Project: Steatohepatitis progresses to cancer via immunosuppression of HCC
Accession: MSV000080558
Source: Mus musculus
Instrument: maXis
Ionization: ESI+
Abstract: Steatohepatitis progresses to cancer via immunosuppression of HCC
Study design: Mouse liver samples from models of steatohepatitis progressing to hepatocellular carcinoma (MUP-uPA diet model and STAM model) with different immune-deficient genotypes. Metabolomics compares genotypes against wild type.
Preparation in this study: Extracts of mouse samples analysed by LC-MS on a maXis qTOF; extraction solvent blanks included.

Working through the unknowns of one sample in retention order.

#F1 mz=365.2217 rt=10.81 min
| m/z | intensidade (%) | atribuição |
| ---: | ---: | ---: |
| 365.224 | 100 | C23H29N2O2+ (precursor) |
| 363.244 | 15 |  |
| 350.204 | 35 |  |
| 347.214 | 11 | C23H27N2O+ |
| 339.235 | 13 |  |
| 254.101 | 16 |  |
| 253.100 | 48 | C15H13N2O2+ |
| 252.093 | 34 |  |
| 251.082 | 67 | C15H11N2O2+ |
| 247.247 | 11 |  |
| 223.009 | 10 |  |
| 173.132 | 16 | C13H17+ |
| 167.077 | 12 |  |
| 147.119 | 11 | C11H15+ |
| 137.135 | 11 | C10H17+ |
| 121.103 | 12 | C9H13+ |
| 120.062 | 11 |  |
| 81.069 | 11 | C6H9+ |
Assignment: Tentatively 1-(methylamino)-4-(octylamino)anthracene-9,10-dione, CCCCCCCCNc1ccc(NC)c2c1C(=O)c1ccccc1C2=O or a related isomer (C23H28N2O2, [M+H]+). A better scan would help confirm this. (p = 0.51).
Ranked candidates for C23H28N2O2 [M+H]+: 1-(methylamino)-4-(octylamino)anthracene-9,10-dione, CCCCCCCCNc1ccc(NC)c2c1C(=O)c1ccccc1C2=O: 0.29 | 1-(2-ethylhexylamino)-4-(methylamino)anthracene-9,10-dione, CCCCC(CC)CNc1ccc(NC)c2c1C(=O)c1ccccc1C2=O: 0.16 | none of these: 0.55

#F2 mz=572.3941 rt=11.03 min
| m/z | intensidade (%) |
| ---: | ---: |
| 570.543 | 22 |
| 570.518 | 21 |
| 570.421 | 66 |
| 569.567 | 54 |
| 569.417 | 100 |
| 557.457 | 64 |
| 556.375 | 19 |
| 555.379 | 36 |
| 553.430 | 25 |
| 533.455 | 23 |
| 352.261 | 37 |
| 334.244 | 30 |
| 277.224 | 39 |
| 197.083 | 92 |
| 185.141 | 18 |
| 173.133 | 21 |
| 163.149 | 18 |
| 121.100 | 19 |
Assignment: Ion formula probably C34H54NO6+. A better scan would help confirm this.

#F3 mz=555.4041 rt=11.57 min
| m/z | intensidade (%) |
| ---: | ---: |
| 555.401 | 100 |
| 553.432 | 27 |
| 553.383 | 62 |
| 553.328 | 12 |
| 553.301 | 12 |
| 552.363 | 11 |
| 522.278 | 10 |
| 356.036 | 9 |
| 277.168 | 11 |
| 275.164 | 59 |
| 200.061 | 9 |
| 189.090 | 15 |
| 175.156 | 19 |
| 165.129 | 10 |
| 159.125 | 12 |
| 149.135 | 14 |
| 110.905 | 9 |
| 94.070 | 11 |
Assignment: Unassigned.
